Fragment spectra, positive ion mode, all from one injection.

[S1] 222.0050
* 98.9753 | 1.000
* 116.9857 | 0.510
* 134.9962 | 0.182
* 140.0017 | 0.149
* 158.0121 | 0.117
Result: Probably not a sample metabolite as such: calcium adduct ion, CaC6H9NO4Na+. Retention 82 s.

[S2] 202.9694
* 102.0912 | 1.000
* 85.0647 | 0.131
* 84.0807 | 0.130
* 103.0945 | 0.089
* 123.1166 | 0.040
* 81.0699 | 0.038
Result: Not annotated. Retention 83 s.

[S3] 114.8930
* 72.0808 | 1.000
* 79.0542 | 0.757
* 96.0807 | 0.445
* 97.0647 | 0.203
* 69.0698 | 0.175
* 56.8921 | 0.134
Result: No annotation. Retention 83 s.

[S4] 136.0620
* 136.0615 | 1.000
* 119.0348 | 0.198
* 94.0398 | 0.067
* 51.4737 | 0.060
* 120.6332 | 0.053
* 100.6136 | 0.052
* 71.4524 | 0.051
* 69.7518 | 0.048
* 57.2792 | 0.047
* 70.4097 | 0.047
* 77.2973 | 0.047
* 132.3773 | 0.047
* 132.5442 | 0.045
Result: The ion is C5H6N5+. Retention 83 s.

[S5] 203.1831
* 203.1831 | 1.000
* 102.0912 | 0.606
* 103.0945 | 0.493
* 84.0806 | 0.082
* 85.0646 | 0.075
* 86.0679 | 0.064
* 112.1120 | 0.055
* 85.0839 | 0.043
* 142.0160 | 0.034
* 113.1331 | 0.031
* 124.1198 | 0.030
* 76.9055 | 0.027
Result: Tentative composition C11H24NO2+. What was isolated is the M+1 isotope of that ion. Retention 85 s.

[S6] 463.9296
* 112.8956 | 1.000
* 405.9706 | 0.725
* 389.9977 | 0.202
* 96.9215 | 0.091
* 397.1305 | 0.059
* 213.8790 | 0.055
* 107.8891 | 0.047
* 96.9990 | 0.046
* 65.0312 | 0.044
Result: Reads as inorganic or metal-containing ion. Retention 86 s.

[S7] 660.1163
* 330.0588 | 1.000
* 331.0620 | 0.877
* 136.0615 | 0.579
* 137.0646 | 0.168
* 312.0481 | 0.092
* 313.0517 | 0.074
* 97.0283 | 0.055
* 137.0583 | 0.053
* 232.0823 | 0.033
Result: Low-mass fragments fit 136.0615 C5H6N5+, 97.0283 C5H5O2+. Often a marker: 136.0615 (protonated adenine); isomers are possible. Retention 89 s.

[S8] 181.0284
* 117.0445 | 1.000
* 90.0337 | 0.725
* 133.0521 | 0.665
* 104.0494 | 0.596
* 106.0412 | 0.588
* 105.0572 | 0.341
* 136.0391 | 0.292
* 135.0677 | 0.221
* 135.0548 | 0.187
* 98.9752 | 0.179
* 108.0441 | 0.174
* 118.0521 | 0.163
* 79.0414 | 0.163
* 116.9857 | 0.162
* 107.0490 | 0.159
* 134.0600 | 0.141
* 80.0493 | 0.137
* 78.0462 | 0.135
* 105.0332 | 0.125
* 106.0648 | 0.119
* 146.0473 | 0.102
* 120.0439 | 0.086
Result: Probably not a sample metabolite as such: calcium adduct ion, CaC6H9N2O2+. A better scan would help confirm this. Retention 90 s.

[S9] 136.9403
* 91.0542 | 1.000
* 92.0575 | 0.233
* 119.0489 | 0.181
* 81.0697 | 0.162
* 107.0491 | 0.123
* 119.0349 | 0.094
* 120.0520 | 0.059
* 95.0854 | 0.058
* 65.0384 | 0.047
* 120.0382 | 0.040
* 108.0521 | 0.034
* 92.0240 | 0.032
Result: No confident match or formula. Retention 106 s.

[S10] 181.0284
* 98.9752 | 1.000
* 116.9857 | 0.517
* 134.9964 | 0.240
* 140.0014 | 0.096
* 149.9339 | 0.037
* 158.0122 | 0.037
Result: Probably not a sample metabolite as such: calcium adduct ion, CaC6H9N2O2+. Retention 130 s.

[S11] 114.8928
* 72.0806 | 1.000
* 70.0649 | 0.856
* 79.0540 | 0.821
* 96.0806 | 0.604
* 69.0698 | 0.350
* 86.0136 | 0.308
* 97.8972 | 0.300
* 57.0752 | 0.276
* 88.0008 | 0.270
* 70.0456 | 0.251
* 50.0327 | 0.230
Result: Unassigned. Retention 132 s.

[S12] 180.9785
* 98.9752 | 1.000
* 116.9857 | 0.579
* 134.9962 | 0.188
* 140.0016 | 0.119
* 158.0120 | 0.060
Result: Reads as inorganic or metal-containing ion. Retention 154 s.

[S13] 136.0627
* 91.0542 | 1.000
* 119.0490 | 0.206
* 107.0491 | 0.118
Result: Low-mass fragments fit 107.0491 C7H7O+, 91.0542 C7H7+. Often a marker: 91.0542 (benzyl or tropylium); isomers are possible. Retention 165 s.

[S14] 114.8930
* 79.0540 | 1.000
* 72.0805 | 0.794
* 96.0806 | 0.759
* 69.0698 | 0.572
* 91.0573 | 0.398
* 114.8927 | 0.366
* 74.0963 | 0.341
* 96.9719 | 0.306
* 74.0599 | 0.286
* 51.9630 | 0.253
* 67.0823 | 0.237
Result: No confident match or formula. Retention 169 s.

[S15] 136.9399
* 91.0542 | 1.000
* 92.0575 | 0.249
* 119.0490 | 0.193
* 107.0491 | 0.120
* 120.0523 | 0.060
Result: Unknown. Retention 174 s.

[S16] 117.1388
* 72.0808 | 1.000 C4H10N+ loss of C2H7N
* 72.0442 | 0.126
* 70.0650 | 0.112
* 52.1035 | 0.049
* 64.6820 | 0.048
* 62.5945 | 0.046
* 64.7027 | 0.046
* 62.1461 | 0.041
* 66.5660 | 0.039
Result: Likely Tetramethylethylenediamine, CN(C)CCN(C)C (C6H16N2, [M+H]+). Retention 175 s.
Structure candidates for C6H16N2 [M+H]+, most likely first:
  Tetramethylethylenediamine, CN(C)CCN(C)C 79%
  N,N'-Diethylethylenediamine, CCNCCNCC 4%
  none of these 17%

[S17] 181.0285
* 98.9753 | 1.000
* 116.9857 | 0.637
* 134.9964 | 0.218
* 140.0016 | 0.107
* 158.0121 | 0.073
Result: Probably not a sample metabolite as such: calcium adduct ion, CaC6H9N2O2+. Retention 178 s.

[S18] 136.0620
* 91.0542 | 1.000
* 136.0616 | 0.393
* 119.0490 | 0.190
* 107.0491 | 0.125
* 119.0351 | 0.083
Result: The ion is C5H6N5+. Much of the strong signal is not assigned to this ion. Retention 188 s.

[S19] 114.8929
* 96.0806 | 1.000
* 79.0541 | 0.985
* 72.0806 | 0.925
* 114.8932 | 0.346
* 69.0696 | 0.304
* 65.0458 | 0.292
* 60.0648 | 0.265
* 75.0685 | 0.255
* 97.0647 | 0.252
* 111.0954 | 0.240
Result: Unknown. Retention 196 s.

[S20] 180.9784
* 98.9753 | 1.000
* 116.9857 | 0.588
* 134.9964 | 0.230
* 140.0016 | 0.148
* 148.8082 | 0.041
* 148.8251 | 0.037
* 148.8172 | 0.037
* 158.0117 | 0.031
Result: Reads as inorganic or metal-containing ion. Retention 203 s.

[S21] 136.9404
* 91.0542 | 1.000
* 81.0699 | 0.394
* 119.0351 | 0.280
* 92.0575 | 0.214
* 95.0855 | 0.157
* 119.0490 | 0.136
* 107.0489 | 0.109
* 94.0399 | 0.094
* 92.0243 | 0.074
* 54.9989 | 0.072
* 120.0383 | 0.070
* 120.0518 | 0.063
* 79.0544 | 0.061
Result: Not annotated. Retention 211 s.

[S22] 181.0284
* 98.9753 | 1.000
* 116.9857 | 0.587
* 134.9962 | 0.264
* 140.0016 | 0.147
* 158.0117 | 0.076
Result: Probably not a sample metabolite as such: calcium adduct ion, CaC6H9N2O2+. Retention 219 s.

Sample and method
MS platform: Thermo Fusion
Sample: material: metabolite standards; method: positive ion mode; run type: standard
Title: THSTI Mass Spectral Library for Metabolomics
Tags: metabolomics, standards
MassIVE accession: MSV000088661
